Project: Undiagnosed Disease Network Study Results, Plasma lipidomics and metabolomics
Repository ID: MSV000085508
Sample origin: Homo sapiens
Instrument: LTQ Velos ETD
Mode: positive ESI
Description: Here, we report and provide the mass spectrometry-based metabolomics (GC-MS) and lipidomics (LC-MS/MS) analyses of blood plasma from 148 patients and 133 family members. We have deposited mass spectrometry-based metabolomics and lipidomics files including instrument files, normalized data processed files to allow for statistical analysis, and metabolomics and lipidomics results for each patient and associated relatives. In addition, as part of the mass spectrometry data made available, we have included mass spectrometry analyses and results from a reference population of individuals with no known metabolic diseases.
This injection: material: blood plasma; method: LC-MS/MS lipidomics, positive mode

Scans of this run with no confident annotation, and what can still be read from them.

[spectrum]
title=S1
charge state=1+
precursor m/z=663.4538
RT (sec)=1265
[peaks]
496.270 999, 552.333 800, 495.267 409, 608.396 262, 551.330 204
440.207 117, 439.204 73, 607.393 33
Likely Tris(2,4-di-tert-butylphenyl)phosphate, CC(C)(C)c1ccc(OP(=O)(Oc2ccc(C(C)(C)C)cc2C(C)(C)C)Oc2ccc(C(C)(C)C)cc2C(C)(C)C)c(C(C)(C)C)c1 (C42H63O4P, [M+H]+).

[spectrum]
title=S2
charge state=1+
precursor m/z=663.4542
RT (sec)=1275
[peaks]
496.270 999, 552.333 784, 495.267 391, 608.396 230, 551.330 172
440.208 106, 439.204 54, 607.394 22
Likely Tris(2,4-di-tert-butylphenyl)phosphate, CC(C)(C)c1ccc(OP(=O)(Oc2ccc(C(C)(C)C)cc2C(C)(C)C)Oc2ccc(C(C)(C)C)cc2C(C)(C)C)c(C(C)(C)C)c1 (C42H63O4P, [M+H]+).

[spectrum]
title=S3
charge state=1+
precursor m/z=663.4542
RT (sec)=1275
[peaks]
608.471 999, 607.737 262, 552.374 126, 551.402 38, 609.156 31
Ion formula C42H64O4P+; adduct and structure open. A better scan would help confirm this. Much of the strong signal is not assigned to this ion.

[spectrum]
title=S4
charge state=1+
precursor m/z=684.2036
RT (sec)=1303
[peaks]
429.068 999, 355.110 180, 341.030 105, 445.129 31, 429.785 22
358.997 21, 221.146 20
Likely siloxane background ion. A better scan would help confirm this. Estimated probability 0.93.

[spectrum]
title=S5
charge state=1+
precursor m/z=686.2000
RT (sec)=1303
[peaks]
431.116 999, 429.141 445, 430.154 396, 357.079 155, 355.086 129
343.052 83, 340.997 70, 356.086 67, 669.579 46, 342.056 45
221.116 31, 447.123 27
Likely siloxane background ion. A better scan would help confirm this. Estimated probability 0.93.

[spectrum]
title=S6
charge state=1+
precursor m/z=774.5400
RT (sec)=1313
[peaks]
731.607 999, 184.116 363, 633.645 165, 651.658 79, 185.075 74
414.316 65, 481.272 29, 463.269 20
Ion formula C43H78NNaO7P+; adduct and structure open. Another ion of the same compound would help confirm this. Much of the strong signal is not assigned to this ion.

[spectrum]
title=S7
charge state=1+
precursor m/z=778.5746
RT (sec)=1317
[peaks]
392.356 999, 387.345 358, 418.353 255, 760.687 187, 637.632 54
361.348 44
Best ion formula, uncertain: C45H81NO7P+. A better scan would help confirm this. Estimated probability 0.80.
Peak formulas, by exact mass: 361.348: C25H45O+

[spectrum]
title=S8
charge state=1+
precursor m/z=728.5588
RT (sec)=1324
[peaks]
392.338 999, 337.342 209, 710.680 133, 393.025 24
Best ion formula, uncertain: C41H79NO7P+. A better scan would help confirm this.

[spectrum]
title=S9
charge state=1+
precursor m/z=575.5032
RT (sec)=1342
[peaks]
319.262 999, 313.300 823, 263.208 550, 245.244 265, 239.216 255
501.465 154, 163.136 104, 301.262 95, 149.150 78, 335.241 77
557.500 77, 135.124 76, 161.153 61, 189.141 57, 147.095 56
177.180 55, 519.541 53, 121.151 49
Best ion formula, uncertain: C37H67O4+. A better scan would help confirm this.

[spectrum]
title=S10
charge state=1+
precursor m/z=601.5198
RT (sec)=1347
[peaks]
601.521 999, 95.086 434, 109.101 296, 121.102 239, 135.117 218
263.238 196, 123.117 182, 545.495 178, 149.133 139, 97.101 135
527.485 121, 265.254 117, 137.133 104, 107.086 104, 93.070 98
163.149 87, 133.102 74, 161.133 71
Best ion formula, uncertain: C39H69O4+. Estimated probability 0.85.
Peak formulas, by exact mass: 601.521: precursor | 545.495: C36H65O3+ | 527.485: C36H63O2+ | 265.254: C18H33O+ | 263.238: C18H31O+ | 163.149: C12H19+ | 161.133: C12H17+ | 149.133: C11H17+ | 137.133: C10H17+ | 135.117: C10H15+ | 133.102: C10H13+ | 123.117: C9H15+ | 121.102: C9H13+ | 109.101: C8H13+ | 107.086: C8H11+ | 97.101: C7H13+ | 95.086: C7H11+ | 93.070: C7H9+

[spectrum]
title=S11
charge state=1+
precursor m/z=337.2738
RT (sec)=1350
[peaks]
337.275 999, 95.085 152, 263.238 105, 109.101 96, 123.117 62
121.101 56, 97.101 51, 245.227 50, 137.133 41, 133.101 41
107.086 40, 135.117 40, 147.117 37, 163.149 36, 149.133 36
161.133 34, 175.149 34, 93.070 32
Tentatively the lipid MG 18:2 (C21H38O4, [M+H-H2O]+). Estimated probability 0.65.
Peak formulas, by exact mass: 337.275: precursor | 263.238: C18H31O+ | 245.227: C18H29+ | 175.149: C13H19+ | 163.149: C12H19+ | 161.133: C12H17+ | 149.133: C11H17+ | 147.117: C11H15+ | 137.133: C10H17+ | 135.117: C10H15+ | 133.101: C10H13+ | 123.117: C9H15+ | 121.101: C9H13+ | 109.101: C8H13+ | 107.086: C8H11+ | 97.101: C7H13+ | 95.085: C7H11+ | 93.070: C7H9+

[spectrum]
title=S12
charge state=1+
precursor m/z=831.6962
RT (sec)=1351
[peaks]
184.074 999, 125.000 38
Ion C47H96N2O7P+, likely [M+H]+ of C47H95N2O7P; structure open. Estimated probability 0.85.
Peak formulas, by exact mass: 184.074: C5H15NO4P+

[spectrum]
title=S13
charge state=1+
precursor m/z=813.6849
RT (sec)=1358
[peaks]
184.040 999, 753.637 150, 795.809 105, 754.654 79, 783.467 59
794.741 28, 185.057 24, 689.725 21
Tentatively the lipid SM 42:2;O2 (C47H93N2O6P, [M+H]+). A better scan would help confirm this. Estimated probability 0.70.
Peak formulas, by exact mass: 184.040: C11H6NO2+

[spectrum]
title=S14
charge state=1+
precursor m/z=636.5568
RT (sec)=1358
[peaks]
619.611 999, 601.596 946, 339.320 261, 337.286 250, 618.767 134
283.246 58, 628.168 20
Best ion formula, uncertain: C39H74NO5+. A better scan would help confirm this. Much of the strong signal is not assigned to this ion.

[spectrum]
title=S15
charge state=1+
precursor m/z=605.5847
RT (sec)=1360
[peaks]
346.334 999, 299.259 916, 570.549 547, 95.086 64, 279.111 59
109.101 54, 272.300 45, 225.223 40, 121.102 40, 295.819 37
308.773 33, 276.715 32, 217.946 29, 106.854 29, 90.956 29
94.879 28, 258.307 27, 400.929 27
Likely inorganic or metal-containing ion. A better scan would help confirm this. Estimated probability 0.78.

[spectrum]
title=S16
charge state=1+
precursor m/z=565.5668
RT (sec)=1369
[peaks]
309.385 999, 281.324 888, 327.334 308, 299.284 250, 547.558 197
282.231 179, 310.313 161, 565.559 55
Ion formula C36H73N2O2+; adduct and structure open. A better scan would help confirm this. Much of the strong signal is not assigned to this ion.

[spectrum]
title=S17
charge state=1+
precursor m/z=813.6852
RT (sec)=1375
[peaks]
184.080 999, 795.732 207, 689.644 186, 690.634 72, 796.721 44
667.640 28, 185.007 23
Best ion formula, uncertain: C47H94N2O6P+. A better scan would help confirm this.

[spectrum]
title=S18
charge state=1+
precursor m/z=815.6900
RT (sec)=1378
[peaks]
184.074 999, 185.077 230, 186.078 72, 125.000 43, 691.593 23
Best ion formula, uncertain: C47H94N2O6P+. What was isolated is the M+2 isotope of that ion. Estimated probability 0.53.

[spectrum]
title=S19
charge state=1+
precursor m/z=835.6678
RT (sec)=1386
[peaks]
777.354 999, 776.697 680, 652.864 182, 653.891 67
Ion formula C47H93N2NaO6P+; adduct and structure open. A better scan would help confirm this. Much of the strong signal is not assigned to this ion.

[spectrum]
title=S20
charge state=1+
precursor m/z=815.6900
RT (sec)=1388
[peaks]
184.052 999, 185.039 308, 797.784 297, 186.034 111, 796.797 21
Tentatively the lipid SM 42:2;O2 (C47H93N2O6P, [M+H]+). What was isolated is the M+2 isotope of that ion. Estimated probability 0.53.

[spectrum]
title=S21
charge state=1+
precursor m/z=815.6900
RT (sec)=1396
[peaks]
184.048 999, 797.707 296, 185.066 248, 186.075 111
Best ion formula, uncertain: C47H94N2O6P+. What was isolated is the M+2 isotope of that ion.

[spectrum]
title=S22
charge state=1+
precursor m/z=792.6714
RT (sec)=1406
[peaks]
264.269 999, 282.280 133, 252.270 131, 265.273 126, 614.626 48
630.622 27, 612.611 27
Probably HexCer 42:2;O2, C48H91NO8, as [M+H-H2O]+. Estimated probability 0.81.
Peak formulas, by exact mass: 614.626: C42H80NO+ | 282.280: C18H36NO+ | 264.269: C18H34N+ | 252.270: C17H34N+

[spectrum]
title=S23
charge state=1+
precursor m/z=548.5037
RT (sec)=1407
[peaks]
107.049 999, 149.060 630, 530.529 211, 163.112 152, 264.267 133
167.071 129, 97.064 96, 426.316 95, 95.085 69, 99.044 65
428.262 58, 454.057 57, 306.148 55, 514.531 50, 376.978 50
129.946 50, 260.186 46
[M+NH4]+ of C35H62O3; probably Irganox 1076, CCCCCCCCCCCCCCCCCCOC(=O)CCc1cc(C(C)(C)C)c(O)c(C(C)(C)C)c1 or a near isomer. Likely class: Fatty Acyls. Estimated probability 0.77.
Structure candidates for C35H62O3 [M+NH4]+, most likely first: Irganox 1076, CCCCCCCCCCCCCCCCCCOC(=O)CCc1cc(C(C)(C)C)c(O)c(C(C)(C)C)c1 (0.39) | docosyl 3-(3-tert-butyl-4-hydroxyphenyl)propanoate, CCCCCCCCCCCCCCCCCCCCCCOC(=O)CCc1ccc(O)c(C(C)(C)C)c1 (0.13) | hexacosyl 3-(4-hydroxyphenyl)propanoate, CCCCCCCCCCCCCCCCCCCCCCCCCCOC(=O)CCc1ccc(O)cc1 (0.07) | CCCCCCCCCCCCCCC(CCC)OC(=O)CCc1cc(C(C)(C)C)c(O)c(C(C)(C)C)c1 (0.04) | CCCCCCCCCCCC(CCCCCC)OC(=O)CCc1cc(C(C)(C)C)c(O)c(C(C)(C)C)c1 (0.04) | none of these (0.33)
Peak formulas, by exact mass: 167.071: C9H11O3+ | 163.112: C11H15O+ | 149.060: C9H9O2+ | 107.049: C7H7O+ | 99.044: C5H7O2+ | 97.064: C6H9O+ | 95.085: C7H11+

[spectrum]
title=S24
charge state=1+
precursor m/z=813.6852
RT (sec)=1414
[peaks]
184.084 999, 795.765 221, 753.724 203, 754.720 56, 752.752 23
Tentatively the lipid SM 42:2;O2 (C47H93N2O6P, [M+H]+). A better scan would help confirm this. Estimated probability 0.66.
Peak formulas, by exact mass: 184.084: C8H12N2O3+•

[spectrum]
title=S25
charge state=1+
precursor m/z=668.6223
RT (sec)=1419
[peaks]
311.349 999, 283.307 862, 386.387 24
Best ion formula, uncertain: C41H82NO5+. A better scan would help confirm this. Much of the strong signal is not assigned to this ion.
